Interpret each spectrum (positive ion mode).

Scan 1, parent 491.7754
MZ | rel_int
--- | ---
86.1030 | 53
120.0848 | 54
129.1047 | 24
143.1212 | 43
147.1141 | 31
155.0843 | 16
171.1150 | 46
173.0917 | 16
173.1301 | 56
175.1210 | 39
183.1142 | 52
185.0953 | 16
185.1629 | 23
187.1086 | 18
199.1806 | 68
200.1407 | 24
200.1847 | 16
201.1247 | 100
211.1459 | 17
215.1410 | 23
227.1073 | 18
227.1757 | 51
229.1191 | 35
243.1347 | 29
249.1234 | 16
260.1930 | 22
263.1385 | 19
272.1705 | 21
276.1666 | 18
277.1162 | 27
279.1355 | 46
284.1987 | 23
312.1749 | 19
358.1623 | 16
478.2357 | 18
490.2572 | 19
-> Fragments with one fitting formula: 173.0917 C7H13N2O3+. Retention time: 199 s.

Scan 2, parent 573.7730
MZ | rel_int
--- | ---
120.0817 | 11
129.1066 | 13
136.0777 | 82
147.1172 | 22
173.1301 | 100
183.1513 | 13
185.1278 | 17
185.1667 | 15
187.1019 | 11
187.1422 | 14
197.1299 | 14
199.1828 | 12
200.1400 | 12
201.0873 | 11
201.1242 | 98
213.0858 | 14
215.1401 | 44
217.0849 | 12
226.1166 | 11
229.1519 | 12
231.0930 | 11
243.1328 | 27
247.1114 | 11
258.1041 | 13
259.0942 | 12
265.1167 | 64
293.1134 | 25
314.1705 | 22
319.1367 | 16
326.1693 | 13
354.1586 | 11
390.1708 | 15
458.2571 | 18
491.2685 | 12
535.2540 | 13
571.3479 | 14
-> Fragments with one fitting formula: 147.1172 C11H15+, 120.0817 C8H10N+. Retention time: 201 s.

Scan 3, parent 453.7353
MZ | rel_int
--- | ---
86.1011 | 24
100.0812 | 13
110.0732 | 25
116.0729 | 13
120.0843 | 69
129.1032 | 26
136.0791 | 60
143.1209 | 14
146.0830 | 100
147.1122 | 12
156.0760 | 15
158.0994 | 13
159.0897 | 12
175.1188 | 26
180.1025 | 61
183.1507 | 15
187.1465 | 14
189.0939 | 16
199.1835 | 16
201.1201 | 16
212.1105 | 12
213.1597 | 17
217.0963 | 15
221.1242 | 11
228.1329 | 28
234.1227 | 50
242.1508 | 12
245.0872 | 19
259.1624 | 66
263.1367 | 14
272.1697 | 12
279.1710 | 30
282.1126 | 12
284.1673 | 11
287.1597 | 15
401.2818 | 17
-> Fragments with one fitting formula: 147.1122 C6H15N2O2+, 129.1032 C6H13N2O+. Retention time: 218 s.

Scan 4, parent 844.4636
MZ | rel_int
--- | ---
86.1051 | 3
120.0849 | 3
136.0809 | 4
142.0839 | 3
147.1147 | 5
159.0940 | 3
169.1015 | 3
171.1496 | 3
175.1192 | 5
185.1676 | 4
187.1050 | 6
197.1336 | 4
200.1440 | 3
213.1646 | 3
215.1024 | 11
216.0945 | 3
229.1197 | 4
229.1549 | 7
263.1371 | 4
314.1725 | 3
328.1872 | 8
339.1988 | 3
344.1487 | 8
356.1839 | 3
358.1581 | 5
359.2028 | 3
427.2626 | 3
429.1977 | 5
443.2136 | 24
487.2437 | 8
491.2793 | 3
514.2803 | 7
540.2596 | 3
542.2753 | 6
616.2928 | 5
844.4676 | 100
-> Fragments with one fitting formula: 171.1496 C9H19N2O+, 169.1015 C13H13+. Retention time: 226 s.

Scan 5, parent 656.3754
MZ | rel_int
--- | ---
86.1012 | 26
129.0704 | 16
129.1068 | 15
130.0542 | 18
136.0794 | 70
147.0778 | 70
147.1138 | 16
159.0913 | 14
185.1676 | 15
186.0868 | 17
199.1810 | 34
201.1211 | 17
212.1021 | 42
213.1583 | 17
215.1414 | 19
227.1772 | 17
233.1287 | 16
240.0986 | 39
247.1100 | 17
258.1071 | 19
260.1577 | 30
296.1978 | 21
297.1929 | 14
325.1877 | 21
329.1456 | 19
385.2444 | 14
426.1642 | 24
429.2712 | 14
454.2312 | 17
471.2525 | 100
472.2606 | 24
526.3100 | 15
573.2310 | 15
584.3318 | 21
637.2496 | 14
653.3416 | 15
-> Fragments with one fitting formula: 159.0913 C10H11N2+, 129.0704 C10H9+. Retention time: 231 s.

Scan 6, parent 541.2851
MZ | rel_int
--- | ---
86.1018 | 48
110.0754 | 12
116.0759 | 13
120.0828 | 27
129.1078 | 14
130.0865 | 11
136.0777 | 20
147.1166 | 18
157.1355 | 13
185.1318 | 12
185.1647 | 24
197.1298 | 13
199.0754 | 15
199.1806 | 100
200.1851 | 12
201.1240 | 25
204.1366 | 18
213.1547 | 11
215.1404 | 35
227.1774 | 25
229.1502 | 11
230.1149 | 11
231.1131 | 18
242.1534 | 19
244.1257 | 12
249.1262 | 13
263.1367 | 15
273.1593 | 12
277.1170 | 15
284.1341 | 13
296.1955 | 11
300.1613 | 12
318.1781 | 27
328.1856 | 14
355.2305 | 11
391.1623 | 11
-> Fragments with one fitting formula: 147.1166 C11H15+, 130.0865 C6H12NO2+. Retention time: 235 s.

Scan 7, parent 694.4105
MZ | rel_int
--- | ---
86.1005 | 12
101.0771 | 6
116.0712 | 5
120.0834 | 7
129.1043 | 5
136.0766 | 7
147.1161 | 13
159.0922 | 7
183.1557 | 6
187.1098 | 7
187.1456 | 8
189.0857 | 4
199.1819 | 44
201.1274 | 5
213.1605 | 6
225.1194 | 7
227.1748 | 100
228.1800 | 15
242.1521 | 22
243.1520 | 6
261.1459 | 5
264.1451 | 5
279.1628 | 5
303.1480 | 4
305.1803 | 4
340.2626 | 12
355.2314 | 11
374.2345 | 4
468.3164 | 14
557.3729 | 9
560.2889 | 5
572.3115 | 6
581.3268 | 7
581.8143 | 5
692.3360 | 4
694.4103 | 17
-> Fragments with one fitting formula: 159.0922 C10H11N2+, 136.0766 C8H10NO+. Retention time: 260 s.

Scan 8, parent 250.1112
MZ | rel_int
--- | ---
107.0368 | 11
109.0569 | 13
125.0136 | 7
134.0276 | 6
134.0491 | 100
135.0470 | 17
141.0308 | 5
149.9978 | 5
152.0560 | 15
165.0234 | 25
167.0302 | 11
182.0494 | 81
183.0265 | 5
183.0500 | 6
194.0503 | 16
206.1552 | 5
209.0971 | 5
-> Neutral losses: C4H8 to 194.0503, C5H8 to 182.0494. Retention time: 284 s.

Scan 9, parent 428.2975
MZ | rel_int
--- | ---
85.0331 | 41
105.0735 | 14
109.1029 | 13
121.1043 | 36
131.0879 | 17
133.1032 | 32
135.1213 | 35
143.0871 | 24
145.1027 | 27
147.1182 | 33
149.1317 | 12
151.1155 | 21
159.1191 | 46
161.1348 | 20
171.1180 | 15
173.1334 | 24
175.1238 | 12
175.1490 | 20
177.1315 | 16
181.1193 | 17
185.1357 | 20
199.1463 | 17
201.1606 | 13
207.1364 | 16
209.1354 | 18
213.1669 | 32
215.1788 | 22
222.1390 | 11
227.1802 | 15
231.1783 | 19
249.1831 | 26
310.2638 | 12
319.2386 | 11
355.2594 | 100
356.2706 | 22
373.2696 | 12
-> Best ion formula, uncertain: C23H42NO6+. The call may need more than this one scan. Some main peaks are unassigned, so the spectrum may be mixed. Retention time: 316 s.

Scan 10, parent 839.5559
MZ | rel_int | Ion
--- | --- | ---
84.0891 | 4 | 
120.0843 | 4 | 
129.1058 | 6 | 
135.0063 | 4 | 
153.0900 | 4 | 
159.0960 | 4 | 
172.1183 | 4 | 
174.0937 | 4 | 
183.1210 | 6 | 
185.0904 | 5 | 
185.1264 | 4 | 
195.1404 | 4 | 
201.0911 | 5 | C13H13O2+
218.1500 | 4 | 
223.1730 | 4 | 
241.1400 | 4 | 
263.1387 | 4 | 
264.1426 | 4 | 
285.1277 | 3 | 
328.1166 | 4 | 
344.1798 | 4 | 
356.2664 | 5 | 
358.1021 | 4 | 
371.1980 | 4 | 
374.2654 | 5 | 
429.2579 | 39 | 
430.2593 | 11 | 
431.2759 | 100 | 
432.2713 | 22 | 
433.2787 | 6 | 
434.2342 | 4 | 
435.2339 | 5 | 
449.2852 | 7 | C33H37O+
461.2768 | 5 | C23H41O9+
547.3150 | 3 | 
806.4678 | 4 | 
-> The ion is C48H80NaO10+. A better scan would help confirm this. Confidence 0.95. Retention time: 318 s.

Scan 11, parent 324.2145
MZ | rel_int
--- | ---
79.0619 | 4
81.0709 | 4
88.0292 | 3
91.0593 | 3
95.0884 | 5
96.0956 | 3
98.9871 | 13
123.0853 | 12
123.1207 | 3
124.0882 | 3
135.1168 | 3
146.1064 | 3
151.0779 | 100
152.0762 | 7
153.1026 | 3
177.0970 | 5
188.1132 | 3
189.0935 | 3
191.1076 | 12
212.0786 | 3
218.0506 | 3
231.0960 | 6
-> Best ion formula, uncertain: C18H30NO4+. Some main peaks are unassigned, so the spectrum may be mixed. Retention time: 346 s.

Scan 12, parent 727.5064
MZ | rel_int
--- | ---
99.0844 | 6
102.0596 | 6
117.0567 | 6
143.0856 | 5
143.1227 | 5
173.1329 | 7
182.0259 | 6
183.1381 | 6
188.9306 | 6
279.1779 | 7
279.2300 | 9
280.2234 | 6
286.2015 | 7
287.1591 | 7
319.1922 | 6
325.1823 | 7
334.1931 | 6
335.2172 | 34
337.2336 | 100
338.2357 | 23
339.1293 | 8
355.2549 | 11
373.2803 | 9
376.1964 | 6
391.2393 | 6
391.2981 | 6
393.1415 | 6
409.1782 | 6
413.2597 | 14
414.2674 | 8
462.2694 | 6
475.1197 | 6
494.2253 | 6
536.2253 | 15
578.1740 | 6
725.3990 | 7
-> Fragments with one fitting formula: 173.1329 C13H17+, 143.0856 C11H11+. Retention time: 357 s.

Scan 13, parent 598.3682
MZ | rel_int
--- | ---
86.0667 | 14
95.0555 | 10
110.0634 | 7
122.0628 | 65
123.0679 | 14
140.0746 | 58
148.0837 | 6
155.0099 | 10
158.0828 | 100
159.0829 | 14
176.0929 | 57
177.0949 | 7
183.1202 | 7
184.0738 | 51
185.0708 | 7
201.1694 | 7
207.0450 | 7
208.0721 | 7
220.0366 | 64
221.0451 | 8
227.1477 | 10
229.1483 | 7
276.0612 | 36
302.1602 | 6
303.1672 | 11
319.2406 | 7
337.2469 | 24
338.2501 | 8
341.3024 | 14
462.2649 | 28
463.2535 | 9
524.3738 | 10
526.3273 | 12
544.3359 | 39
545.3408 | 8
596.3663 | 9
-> Unknown. Retention time: 435 s.

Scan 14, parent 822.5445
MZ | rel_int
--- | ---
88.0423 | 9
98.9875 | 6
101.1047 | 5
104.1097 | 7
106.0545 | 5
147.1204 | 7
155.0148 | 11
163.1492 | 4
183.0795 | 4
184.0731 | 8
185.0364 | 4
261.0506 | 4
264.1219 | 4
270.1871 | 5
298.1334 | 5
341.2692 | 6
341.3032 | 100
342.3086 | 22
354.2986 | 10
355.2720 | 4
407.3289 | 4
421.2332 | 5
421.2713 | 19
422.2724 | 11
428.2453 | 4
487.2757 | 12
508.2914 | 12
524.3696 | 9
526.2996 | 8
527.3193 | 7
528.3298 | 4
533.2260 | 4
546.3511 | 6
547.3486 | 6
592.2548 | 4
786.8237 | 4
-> Best ion formula, uncertain: C42H81NO12P+. Retention time: 439 s.

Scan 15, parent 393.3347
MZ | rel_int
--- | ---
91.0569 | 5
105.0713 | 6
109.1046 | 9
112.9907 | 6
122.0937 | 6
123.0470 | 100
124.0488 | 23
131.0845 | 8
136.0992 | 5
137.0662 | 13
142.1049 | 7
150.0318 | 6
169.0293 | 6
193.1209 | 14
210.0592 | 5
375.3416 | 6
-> Best ion formula, uncertain: C25H45O3+. A better scan would help confirm this. Some main peaks are unassigned, so the spectrum may be mixed. Retention time: 494 s.

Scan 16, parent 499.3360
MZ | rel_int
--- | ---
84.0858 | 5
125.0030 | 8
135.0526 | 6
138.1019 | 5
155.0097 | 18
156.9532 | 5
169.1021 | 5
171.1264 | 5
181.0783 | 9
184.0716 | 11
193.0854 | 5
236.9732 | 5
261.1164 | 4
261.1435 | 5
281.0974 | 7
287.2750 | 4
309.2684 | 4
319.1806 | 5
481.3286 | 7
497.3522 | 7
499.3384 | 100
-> Neutral losses: H2O to 481.3286. Fragments with one fitting formula: 169.1021 C13H13+. Retention time: 500 s.

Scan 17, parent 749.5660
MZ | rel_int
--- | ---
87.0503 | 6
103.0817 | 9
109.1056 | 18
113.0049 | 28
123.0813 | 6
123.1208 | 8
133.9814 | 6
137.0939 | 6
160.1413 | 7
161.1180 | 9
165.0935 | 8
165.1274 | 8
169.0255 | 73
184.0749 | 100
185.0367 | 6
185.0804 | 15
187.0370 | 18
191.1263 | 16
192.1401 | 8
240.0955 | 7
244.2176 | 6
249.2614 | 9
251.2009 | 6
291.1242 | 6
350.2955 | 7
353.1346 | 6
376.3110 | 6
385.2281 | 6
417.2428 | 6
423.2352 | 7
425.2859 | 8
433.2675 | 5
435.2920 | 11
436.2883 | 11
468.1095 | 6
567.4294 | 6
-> Fragments with one fitting formula: 161.1180 C8H17O3+, 123.0813 C8H11O+. Retention time: 509 s.

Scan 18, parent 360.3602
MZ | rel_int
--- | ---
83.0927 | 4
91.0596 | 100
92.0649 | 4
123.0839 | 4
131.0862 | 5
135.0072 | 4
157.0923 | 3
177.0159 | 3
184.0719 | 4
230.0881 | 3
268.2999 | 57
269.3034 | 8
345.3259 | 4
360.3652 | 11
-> Best ion formula, uncertain: C25H46N+. A better scan would help confirm this. Some main peaks are unassigned, so the spectrum may be mixed. Retention time: 520 s.

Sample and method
Source: Mus musculus
MS platform: maXis 4G
Study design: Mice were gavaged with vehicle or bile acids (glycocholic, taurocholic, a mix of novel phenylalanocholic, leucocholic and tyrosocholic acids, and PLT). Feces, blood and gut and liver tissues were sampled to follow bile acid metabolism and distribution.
This injection: treatment: taurocholic acid gavage; material: caecum; extract: methanol-water (7:3)
Study: Bile acids gavage experiment
Accession: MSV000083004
